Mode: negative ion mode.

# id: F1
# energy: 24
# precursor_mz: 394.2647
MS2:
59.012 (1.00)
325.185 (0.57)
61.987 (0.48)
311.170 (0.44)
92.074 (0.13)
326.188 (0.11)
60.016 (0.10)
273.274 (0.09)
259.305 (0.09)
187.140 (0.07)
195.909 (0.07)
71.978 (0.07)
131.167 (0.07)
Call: Ranked ion formulas (unconfirmed): C19H40NO5S- (34% of fragment height). RT = 11.3 min

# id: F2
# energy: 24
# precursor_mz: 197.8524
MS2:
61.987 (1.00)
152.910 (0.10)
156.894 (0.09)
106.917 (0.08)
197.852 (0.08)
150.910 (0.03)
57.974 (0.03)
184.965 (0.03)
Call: Likely inorganic or metal-containing ion. Confidence 0.80. The spectrum may be mixed. RT = 11.3 min

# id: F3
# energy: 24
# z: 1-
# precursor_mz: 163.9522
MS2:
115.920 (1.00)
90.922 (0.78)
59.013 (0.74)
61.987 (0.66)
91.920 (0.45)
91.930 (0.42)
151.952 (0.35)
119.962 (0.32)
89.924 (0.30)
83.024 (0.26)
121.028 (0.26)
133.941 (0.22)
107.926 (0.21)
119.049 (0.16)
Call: Likely inorganic or metal-containing ion. Confidence 0.80. The spectrum may be mixed. RT = 11.3 min

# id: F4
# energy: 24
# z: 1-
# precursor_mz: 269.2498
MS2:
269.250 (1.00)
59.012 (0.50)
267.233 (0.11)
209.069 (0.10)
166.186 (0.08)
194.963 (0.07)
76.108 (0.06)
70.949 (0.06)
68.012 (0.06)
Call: The ion is C17H33O2-. Possibly formed in the source. The spectrum may be mixed. RT = 11.3 min

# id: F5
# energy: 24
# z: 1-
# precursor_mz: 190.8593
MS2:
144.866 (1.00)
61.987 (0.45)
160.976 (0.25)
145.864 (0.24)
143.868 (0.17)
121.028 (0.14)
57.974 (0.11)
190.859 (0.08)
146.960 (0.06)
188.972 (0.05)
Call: Likely inorganic or metal-containing ion. Confidence 0.80. RT = 11.4 min

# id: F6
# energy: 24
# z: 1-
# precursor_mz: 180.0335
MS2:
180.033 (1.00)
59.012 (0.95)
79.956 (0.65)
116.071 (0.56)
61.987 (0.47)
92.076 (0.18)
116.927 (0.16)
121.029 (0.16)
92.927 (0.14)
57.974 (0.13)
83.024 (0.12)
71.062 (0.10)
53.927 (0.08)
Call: Ranked ion formulas (unconfirmed): C5H10NO4S- (58% of fragment height). Under C5H10NO4S-: main product ions: 116.071 C5H10NO2-, 59.012 C2H3O2-, 57.974 CNS-. RT = 11.4 min

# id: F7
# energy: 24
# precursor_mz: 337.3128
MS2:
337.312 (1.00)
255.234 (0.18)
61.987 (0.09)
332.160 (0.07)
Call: Best ion formula, uncertain: C22H41O2-. Confidence 0.72. RT = 11.4 min.
Assigned peaks: 255.234 C16H31O2- loss of C6H10; 337.312 C22H41O2- (precursor)

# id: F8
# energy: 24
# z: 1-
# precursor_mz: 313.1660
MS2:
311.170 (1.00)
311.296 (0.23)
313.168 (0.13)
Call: Likely formula C17H28O3S ([M-H]-, ion C17H27O3S-). The selected precursor is its M+2 isotope peak. Confidence 0.85. RT = 11.4 min

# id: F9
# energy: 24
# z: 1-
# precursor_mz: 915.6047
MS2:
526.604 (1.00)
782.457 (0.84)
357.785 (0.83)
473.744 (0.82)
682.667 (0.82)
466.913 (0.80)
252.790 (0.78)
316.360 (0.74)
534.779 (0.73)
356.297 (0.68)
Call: The ion is C56H83O10-. A better scan would help confirm this. Some main peaks are unassigned, so the spectrum may be mixed. RT = 11.4 min

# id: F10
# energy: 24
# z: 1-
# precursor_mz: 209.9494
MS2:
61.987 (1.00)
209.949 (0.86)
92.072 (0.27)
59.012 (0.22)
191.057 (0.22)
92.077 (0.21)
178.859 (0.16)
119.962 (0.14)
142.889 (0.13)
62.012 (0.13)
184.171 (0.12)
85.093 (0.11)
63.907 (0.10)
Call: Not annotated. RT = 11.4 min

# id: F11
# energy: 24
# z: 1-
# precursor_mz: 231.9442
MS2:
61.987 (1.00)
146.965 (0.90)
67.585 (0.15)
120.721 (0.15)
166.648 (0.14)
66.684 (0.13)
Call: Probably not a sample metabolite as such: salt cluster ion, N3O9Na2-. Confidence 0.97. RT = 11.5 min

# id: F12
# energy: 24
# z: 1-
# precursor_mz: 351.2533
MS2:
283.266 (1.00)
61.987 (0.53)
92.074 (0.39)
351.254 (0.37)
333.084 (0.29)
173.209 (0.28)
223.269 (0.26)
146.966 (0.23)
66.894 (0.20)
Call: Best ion formula, uncertain: C19H36NaO4-. Another ion of the same compound would help confirm this. Some main peaks are unassigned, so the spectrum may be mixed. RT = 11.5 min

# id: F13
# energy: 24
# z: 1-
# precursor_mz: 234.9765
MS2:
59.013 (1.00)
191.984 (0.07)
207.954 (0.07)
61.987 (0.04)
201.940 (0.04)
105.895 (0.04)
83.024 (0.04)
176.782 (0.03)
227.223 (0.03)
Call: Ranked ion formulas (unconfirmed): C6H4ClN2O6- (52% of fragment height); C4H9ClO7P- (44% of fragment height). RT = 11.5 min

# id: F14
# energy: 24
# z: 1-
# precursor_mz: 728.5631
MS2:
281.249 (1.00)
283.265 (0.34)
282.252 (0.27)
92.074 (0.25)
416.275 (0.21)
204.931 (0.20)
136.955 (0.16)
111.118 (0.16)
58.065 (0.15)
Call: Likely formula C41H80NO7P ([M-H]-, ion C41H79NO7P-). Class: Glycerophospholipids. Confidence 0.92. RT = 11.5 min.
Assigned peaks: 58.065 C3H8N-; 111.118 C8H15-; 281.249 C18H33O2-; 283.265 C18H35O2-; 416.275 C18H43NO7P-

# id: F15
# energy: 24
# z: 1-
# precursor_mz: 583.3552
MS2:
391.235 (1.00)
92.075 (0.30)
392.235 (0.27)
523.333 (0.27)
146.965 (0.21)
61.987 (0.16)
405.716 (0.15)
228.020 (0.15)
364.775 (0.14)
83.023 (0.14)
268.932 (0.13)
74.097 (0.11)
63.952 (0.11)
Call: Losses from the precursor: C2H4O2 to 523.333. RT = 11.5 min

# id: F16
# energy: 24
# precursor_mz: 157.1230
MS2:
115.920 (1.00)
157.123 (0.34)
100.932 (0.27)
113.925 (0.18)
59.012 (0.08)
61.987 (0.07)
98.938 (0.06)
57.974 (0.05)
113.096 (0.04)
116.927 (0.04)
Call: Best ion formula, uncertain: C9H17O2-. Some main peaks are unassigned, so the spectrum may be mixed. The spectrum may be mixed. RT = 11.5 min

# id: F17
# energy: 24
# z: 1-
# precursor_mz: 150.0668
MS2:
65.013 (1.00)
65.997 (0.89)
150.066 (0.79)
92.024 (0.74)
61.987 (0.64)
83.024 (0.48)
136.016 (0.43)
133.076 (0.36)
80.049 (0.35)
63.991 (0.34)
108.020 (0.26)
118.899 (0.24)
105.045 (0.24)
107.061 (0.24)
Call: Losses from the precursor: C3H6 to 108.020, HNCO to 107.061, CH3NO to 105.045. RT = 11.6 min

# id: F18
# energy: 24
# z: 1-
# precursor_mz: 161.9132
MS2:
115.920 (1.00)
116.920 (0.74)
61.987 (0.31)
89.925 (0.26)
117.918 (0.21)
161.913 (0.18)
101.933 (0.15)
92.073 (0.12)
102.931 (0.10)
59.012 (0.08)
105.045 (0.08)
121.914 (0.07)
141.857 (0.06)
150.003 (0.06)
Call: Likely inorganic or metal-containing ion. Confidence 0.80. The spectrum may be mixed. RT = 11.6 min

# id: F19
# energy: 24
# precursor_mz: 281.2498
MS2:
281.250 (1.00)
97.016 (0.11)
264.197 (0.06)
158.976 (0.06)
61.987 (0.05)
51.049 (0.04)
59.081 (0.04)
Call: Best ion formula, uncertain: C18H33O2-. RT = 11.6 min

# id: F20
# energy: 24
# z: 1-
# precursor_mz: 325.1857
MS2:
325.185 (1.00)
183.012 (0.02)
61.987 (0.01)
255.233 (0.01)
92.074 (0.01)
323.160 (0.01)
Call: The ion is C18H29O3S-. RT = 11.6 min

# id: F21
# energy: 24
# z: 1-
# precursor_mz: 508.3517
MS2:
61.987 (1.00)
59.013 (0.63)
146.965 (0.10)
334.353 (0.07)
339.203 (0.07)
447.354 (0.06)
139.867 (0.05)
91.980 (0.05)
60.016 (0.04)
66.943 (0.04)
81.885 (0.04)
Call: Ranked ion formulas (unconfirmed): C25H50NO9- (58% of fragment height). RT = 11.6 min

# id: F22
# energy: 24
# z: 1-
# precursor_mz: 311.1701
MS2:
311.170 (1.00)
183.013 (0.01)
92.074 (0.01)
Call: Likely formula C17H28O3S ([M-H]-, ion C17H27O3S-). A better scan would help confirm this. Confidence 0.91. RT = 11.6 min.
Assigned peaks: 183.013 C8H7O3S- loss of C9H20; 311.170 C17H27O3S- (precursor)

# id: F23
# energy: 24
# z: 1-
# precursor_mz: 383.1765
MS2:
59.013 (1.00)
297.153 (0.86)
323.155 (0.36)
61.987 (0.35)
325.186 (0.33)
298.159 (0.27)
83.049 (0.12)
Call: Losses from the precursor: C2H4O2 to 323.155. Ranked ion formulas (unconfirmed): C25H23N2O2- (87% of fragment height). RT = 11.6 min

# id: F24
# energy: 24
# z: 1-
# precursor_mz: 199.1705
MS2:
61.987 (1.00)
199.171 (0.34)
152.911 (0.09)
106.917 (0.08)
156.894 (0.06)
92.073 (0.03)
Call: Likely inorganic or metal-containing ion. Confidence 0.80. The spectrum may be mixed. RT = 11.6 min

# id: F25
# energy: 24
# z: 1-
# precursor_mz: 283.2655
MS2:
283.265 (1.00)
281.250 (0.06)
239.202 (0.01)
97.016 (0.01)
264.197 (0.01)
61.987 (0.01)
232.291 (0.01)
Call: The ion is C18H35O2-. Possibly formed in the source. RT = 11.6 min

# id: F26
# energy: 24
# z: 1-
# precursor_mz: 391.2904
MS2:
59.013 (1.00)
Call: Ranked ion formulas (unconfirmed): C21H43O4S- (64% of fragment height). RT = 11.6 min

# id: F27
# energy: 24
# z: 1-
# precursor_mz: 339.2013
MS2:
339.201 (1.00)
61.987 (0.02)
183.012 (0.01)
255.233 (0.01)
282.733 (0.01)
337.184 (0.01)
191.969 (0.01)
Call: Best ion formula, uncertain: C19H31O3S-. RT = 11.6 min

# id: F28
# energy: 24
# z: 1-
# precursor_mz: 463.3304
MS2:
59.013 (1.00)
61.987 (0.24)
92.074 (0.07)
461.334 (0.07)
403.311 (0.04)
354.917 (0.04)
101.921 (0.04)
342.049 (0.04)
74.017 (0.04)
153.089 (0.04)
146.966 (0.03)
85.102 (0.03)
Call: Ranked ion formulas (unconfirmed): C25H43N4O4- (63% of fragment height). RT = 11.7 min

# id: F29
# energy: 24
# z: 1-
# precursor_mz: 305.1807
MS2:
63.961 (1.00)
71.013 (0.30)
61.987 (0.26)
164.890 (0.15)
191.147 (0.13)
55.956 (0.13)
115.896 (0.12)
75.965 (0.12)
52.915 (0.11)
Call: Ranked ion formulas (unconfirmed): C15H29O4S- (46% of fragment height). RT = 11.7 min

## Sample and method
Organism: Homo sapiens
Mass spectrometer: Thermo Q Exactive Orbitrap
Material: cultured cells
Strain: K562
Genotype: IFITM3 overexpression
This injection: group: K562 Oe-IFITM3; chromatography: Reversed phase; ACQUITY UPLC HSS T3 (150 x 2.1mm,1.8um)
Title: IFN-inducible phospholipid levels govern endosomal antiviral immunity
